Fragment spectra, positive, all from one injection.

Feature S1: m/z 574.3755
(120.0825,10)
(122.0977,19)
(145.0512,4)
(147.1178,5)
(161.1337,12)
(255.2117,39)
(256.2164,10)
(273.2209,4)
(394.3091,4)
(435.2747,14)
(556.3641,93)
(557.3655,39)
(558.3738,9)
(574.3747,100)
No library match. No formula scored well. Low-mass fragments fit 161.1337 C12H17+, 147.1178 C11H15+, 122.0977 C8H12N+, 120.0825 C8H10N+. Observed at 4.2 min.

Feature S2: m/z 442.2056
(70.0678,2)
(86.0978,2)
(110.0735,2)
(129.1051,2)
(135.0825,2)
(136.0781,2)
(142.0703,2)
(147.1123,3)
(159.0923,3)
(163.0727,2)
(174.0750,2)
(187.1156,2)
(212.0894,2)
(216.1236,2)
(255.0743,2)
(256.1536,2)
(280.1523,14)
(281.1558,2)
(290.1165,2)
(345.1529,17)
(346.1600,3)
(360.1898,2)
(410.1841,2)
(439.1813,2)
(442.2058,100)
Ion C19H33NNaO9+, likely [M+Na]+ of C19H33NO9; structure open. Class: Fatty Acyls. This ion alone may not settle the call. Confidence 0.85. Observed at 3.7 min.
Peak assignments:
- m/z 86.0978 C5H12N+
- m/z 174.0750 C5H13NNaO4+
- m/z 216.1236 C10H18NO4+
- m/z 255.0743 C8H15O9+
- m/z 256.1536 C11H23NNaO4+
- m/z 280.1523 C13H23NNaO4+
- m/z 290.1165 C16H18O5+•
- m/z 345.1529 C14H26NaO8+ (loss of C5H7NO)
- m/z 442.2058 precursor

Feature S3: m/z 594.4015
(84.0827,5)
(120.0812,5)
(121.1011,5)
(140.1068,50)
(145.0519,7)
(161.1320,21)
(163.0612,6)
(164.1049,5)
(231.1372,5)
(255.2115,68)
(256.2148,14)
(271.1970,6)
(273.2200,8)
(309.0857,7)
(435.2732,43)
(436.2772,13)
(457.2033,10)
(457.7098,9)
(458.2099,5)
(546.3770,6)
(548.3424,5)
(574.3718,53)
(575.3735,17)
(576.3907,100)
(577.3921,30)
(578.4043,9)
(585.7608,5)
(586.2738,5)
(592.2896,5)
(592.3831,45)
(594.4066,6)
Ion formula probably C33H56NO8+. This ion alone may not settle the call. Observed at 4.4 min.

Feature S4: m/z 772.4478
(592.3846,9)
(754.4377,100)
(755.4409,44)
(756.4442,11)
Ion formula probably C39H66NO14+. A better scan would help confirm this. Observed at 3.8 min.

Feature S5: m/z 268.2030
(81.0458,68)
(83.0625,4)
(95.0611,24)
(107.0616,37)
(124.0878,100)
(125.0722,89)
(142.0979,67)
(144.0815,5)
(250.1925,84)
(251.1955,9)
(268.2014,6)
Tentatively CCCCCCCC(=O)NC(CO)Cc1cnc[nH]1 (C14H25N3O2, [M+H]+). Confidence 0.64. Observed at 3.9 min.
Peak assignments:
- m/z 81.0458 C4H5N2+
- m/z 95.0611 C5H7N2+
- m/z 107.0616 C6H7N2+
- m/z 124.0878 C6H10N3+
- m/z 125.0722 C6H9N2O+
- m/z 142.0979 C6H12N3O+
- m/z 144.0815 C10H10N+
- m/z 250.1925 C14H24N3O+ (loss of H2O)
- m/z 268.2014 precursor
Ranked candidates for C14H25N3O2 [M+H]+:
- 0.64 CCCCCCCC(=O)NC(CO)Cc1cnc[nH]1
- 0.36 other

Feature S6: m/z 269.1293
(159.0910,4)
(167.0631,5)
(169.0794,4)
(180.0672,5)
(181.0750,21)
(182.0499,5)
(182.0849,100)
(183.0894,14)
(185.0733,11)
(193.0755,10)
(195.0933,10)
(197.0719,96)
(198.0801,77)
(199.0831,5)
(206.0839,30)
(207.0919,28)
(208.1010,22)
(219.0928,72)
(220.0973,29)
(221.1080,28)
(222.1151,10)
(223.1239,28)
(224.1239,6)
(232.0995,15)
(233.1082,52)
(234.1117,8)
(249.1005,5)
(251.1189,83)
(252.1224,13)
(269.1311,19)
[M+H]+ of C16H16N2O2; a weak lead is 5-(9H-pyrido[3,4-b]indol-1-yl)pent-2-ene-1,5-diol, OCC=CCC(O)c1nccc2c1[nH]c1ccccc12 or something close to it. Confidence 0.50. Observed at 3.6 min.
Peak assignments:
- m/z 182.0849 C12H10N2+•
- m/z 195.0933 C13H11N2+ (loss of C3H6O2)
- m/z 197.0719 C12H9N2O+ (loss of C4H8O)
- m/z 198.0801 C12H10N2O+•
- m/z 207.0919 C14H11N2+ (loss of C2H6O2)
- m/z 208.1010 C14H12N2+•
- m/z 219.0928 C15H11N2+ (loss of CH6O2)
- m/z 221.1080 C15H13N2+ (loss of CH4O2)
- m/z 223.1239 C15H15N2+ (loss of CH2O2)
- m/z 233.1082 C16H13N2+ (loss of 2 H2O)
- m/z 251.1189 C16H15N2O+ (loss of H2O)
- m/z 269.1311 precursor
Ranked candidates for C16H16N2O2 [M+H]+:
- 0.40 5-(9H-pyrido[3,4-b]indol-1-yl)pent-2-ene-1,5-diol, OCC=CCC(O)c1nccc2c1[nH]c1ccccc12
- 0.08 [(2R,5S)-5-(9H-pyrido[3,4-b]indol-1-yl)oxolan-2-yl]methanol, OCC1CCC(c2nccc3c2[nH]c2ccccc23)O1
- 0.04 C=C(CO)CC(O)c1nccc2c1[nH]c1ccccc12 (in silico)
- 0.48 other

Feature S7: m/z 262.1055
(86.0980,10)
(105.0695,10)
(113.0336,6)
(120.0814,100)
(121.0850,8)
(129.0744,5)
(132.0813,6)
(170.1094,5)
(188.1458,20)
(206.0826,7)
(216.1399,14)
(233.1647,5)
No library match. No formula scored well. Low-mass fragments fit 132.0813 C9H10N+, 120.0814 C8H10N+. Possible markers: 120.0814 (phenylalanine immonium). Observed at 4.4 min.

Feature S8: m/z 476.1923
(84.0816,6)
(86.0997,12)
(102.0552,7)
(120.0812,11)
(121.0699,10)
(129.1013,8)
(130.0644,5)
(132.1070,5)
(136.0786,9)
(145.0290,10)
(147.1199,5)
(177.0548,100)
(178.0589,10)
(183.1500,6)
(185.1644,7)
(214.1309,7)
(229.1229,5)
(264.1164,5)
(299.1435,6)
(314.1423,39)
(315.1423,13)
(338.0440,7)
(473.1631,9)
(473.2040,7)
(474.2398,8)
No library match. No formula scored well. Neutral losses: C6H10O5 to 314.1423. Low-mass fragments fit 120.0812 C8H10N+, 102.0552 C4H8NO2+, 84.0816 C5H10N+. Observed at 3.9 min.

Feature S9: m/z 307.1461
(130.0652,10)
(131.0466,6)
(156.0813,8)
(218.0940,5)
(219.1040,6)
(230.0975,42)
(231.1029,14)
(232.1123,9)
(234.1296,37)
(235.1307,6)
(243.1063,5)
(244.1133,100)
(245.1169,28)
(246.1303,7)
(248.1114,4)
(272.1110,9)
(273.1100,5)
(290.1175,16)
Tentatively O=C(O)C1Cc2c([nH]c3ccccc23)C(Cc2ccccc2)N1 (C19H18N2O2, [M+H]+). Confidence 0.67. Observed at 4.1 min.
Peak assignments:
- m/z 130.0652 C9H8N+
- m/z 156.0813 C11H10N+
- m/z 230.0975 C17H12N+ (loss of C2H7NO2)
- m/z 232.1123 C17H14N+ (loss of C2H5NO2)
- m/z 234.1296 C17H16N+ (loss of C2H3NO2)
- m/z 244.1133 C18H14N+ (loss of CH5NO2)
- m/z 246.1303 C18H16N+ (loss of CH3NO2)
Ranked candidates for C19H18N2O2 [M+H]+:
- 0.67 O=C(O)C1Cc2c([nH]c3ccccc23)C(Cc2ccccc2)N1
- 0.33 other

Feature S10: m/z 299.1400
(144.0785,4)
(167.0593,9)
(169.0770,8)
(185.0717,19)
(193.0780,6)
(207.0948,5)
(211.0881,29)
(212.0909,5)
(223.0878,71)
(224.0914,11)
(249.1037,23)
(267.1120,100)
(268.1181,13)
Ion C17H19N2O3+, likely [M+H]+ of C17H18N2O3; structure open. Confidence 0.96. Observed at 4.0 min.
Peak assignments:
- m/z 169.0770 C11H9N2+
- m/z 185.0717 C11H9N2O+
- m/z 193.0780 C13H9N2+
- m/z 211.0881 C13H11N2O+ (loss of C4H8O2)
- m/z 223.0878 C14H11N2O+ (loss of C3H8O2)
- m/z 249.1037 C16H13N2O+ (loss of CH6O2)

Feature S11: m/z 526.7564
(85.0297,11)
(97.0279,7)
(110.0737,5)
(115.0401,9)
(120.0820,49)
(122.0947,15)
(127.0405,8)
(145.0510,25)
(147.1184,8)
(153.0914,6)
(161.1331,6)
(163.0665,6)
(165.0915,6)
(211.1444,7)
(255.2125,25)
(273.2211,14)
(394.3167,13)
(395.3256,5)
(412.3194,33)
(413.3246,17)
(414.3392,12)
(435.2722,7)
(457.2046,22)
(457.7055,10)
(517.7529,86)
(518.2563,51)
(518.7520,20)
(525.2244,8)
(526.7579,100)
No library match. No formula scored well. Low-mass fragments fit 161.1331 C12H17+, 147.1184 C11H15+, 127.0405 C6H7O3+, 120.0820 C8H10N+, 115.0401 C5H7O3+, 85.0297 C4H5O2+. Possible markers: 120.0820 (phenylalanine immonium). Observed at 4.2 min.

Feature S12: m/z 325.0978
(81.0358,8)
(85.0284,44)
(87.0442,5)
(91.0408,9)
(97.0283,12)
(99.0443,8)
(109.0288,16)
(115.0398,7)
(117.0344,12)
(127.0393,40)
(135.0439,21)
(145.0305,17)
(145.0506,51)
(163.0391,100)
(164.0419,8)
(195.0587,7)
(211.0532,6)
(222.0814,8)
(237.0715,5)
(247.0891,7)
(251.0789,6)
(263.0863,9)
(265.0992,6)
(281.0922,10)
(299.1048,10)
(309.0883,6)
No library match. Tentative formulas, best first: C13H17N4O4S+, score 0.14. Low-mass fragments fit 115.0398 C5H7O3+, 87.0442 C4H7O2+, 85.0284 C4H5O2+. Observed at 4.0 min.

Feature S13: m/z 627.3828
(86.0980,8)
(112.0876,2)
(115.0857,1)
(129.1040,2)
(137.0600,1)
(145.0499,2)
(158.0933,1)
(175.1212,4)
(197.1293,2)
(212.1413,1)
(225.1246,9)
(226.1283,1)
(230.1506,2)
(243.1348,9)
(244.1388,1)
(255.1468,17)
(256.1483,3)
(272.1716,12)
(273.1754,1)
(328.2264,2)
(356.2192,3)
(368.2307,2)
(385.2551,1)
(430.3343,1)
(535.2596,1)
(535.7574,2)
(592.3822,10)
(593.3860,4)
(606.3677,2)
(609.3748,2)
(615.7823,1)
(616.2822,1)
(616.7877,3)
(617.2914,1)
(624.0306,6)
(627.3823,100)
Ion C28H51N8O8+, likely [M+H]+ of C28H50N8O8; structure open. Confidence 0.79. Observed at 3.8 min.
Peak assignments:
- m/z 86.0980 C5H12N+
- m/z 112.0876 C5H10N3+
- m/z 129.1040 C6H13N2O+
- m/z 137.0600 C8H9O2+
- m/z 145.0499 C6H9O4+
- m/z 158.0933 C6H12N3O2+
- m/z 197.1293 C10H17N2O2+
- m/z 212.1413 C10H18N3O2+
- m/z 225.1246 C11H17N2O3+
- m/z 230.1506 C10H20N3O3+
- m/z 243.1348 C11H19N2O4+
- m/z 272.1716 C9H20N8O2+•
- m/z 356.2192 C17H30N3O5+
- m/z 609.3748 C28H49N8O7+ (loss of H2O)
- m/z 627.3823 precursor

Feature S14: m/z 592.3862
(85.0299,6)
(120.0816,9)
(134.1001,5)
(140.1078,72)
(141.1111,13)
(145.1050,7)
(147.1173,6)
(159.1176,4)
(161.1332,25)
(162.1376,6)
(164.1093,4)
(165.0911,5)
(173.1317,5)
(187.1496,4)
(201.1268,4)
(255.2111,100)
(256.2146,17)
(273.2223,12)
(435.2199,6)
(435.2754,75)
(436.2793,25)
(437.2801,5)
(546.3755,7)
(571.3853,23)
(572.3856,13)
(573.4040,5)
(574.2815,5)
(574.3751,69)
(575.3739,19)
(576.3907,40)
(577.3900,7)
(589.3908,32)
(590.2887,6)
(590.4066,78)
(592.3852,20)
Ion C33H54NO8+, likely [M+H]+ of C33H53NO8; structure open. Confidence 0.89. Observed at 4.3 min.
Peak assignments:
- m/z 85.0299 C4H5O2+
- m/z 120.0816 C8H10N+
- m/z 140.1078 C8H14NO+
- m/z 147.1173 C11H15+
- m/z 159.1176 C12H15+
- m/z 161.1332 C12H17+
- m/z 165.0911 C10H13O2+
- m/z 187.1496 C14H19+
- m/z 255.2111 C19H27+
- m/z 273.2223 C19H29O+
- m/z 435.2754 C25H39O6+
- m/z 574.3751 C33H52NO7+ (loss of H2O)
- m/z 592.3852 precursor
Ranked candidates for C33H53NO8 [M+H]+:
- 0.11 CC1CNC2(OC3CC4C5CCC6CC(OC7OC(CO)C(O)C(O)C7O)CCC6(C)C5CCC4(C)C3C2C)C(=O)C1 (in silico)
- 0.04 CC1CN=C(C(C)C2CCC3C4CC(O)C5CC(OC6OC(CO)C(O)C(O)C6O)CCC5(C)C4CCC23C)CC1=O (in silico)
- 0.85 other

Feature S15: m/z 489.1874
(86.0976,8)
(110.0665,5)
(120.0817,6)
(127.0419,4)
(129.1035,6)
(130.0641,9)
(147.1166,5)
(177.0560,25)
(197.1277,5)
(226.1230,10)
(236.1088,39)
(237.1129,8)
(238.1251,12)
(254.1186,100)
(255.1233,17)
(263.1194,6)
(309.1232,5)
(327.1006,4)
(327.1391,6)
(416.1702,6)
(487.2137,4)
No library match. No formula scored well. Low-mass fragments fit 129.1035 C6H13N2O+, 120.0817 C8H10N+, 86.0976 C5H12N+. Observed at 3.6 min.

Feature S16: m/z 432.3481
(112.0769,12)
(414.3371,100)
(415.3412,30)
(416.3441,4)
[M+H]+ of C27H45NO3; a weak lead is CC1CNC2C(C)C3C(CC4C5CCC6CC(O)CCC6(C)C5CCC43C)OC2(O)C1 or something close to it. Class: Steroids and steroid derivatives. Confidence 0.51. Observed at 4.0 min.
Peak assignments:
- m/z 112.0769 C6H10NO+
- m/z 414.3371 C27H44NO2+ (loss of H2O)
Ranked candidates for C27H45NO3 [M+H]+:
- 0.35 CC1CNC2C(C)C3C(CC4C5CCC6CC(O)CCC6(C)C5CCC43C)OC2(O)C1
- 0.06 CC1CNC2(CC1O)OC1CC3C4CCC5CC(O)CCC5(C)C4CCC3(C)C1C2C
- 0.03 Peimine, CC1CCC2N(C1)CC1C3CC4C(CC(O)C5CC(O)CCC54C)C3CCC1C2(C)O
- 0.56 other

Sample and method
Source given for the study: food metagenome
Instrument: maXis
Sample: material: tomato paste; method: dilution 1x
Project: GFOP - subsets - Qemistree
